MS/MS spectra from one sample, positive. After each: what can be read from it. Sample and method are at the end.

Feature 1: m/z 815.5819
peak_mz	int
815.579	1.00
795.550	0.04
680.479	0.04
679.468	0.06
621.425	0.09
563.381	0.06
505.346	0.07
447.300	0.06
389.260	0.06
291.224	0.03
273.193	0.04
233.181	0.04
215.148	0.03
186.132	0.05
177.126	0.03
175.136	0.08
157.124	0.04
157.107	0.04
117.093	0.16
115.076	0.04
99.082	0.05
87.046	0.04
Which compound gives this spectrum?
Low-mass fragments fit 157.124 C9H17O2+, 99.082 C6H11O+. Formula: undetermined. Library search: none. It comes off at 10.1 min.

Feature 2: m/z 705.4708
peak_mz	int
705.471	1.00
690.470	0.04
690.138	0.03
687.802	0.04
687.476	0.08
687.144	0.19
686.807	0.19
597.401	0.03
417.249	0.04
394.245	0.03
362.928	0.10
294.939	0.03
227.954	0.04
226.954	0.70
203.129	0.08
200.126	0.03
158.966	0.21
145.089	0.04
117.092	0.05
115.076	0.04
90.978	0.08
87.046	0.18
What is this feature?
Low-mass fragments fit 117.092 C6H13O2+, 87.046 C4H7O2+. Formula: undetermined. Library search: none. It comes off at 12.0 min.

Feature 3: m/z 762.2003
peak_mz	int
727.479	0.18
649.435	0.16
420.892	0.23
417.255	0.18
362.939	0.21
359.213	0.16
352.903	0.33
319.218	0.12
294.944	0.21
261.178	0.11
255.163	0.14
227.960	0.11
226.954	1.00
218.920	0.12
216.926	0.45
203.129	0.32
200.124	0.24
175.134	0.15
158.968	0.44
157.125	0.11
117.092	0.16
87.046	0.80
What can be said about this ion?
Low-mass fragments fit 87.046 C4H7O2+. Formula: undetermined. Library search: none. It comes off at 11.2 min.

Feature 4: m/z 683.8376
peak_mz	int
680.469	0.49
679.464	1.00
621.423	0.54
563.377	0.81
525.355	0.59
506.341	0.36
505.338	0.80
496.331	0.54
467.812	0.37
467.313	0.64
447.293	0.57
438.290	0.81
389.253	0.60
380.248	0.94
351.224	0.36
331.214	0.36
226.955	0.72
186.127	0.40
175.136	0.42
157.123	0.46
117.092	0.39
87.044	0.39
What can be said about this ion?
Low-mass fragments fit 117.092 C6H13O2+, 87.044 C4H7O2+. Formula: undetermined. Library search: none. It comes off at 12.0 min.

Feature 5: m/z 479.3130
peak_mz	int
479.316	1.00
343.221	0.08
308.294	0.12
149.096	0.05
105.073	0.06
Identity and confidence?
Tentative composition C29H44NaO4+. This ion alone may not settle the call. It comes off at 6.9 min.

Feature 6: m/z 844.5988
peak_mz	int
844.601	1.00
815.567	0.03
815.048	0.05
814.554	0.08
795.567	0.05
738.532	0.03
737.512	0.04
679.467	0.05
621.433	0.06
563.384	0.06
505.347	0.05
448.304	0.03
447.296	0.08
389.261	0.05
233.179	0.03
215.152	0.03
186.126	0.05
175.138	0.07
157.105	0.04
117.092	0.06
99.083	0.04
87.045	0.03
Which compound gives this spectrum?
Low-mass fragments fit 117.092 C6H13O2+, 87.045 C4H7O2+. Formula: undetermined. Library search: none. It comes off at 10.3 min.

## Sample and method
Organism: Mus musculus
Instrument: maXis
Study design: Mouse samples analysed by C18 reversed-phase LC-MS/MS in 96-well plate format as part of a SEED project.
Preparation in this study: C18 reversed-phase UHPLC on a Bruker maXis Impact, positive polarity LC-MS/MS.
Sample metadata: method: C18 reversed-phase UHPLC, positive mode, maXis Impact
Dataset: SEED - select analysis files
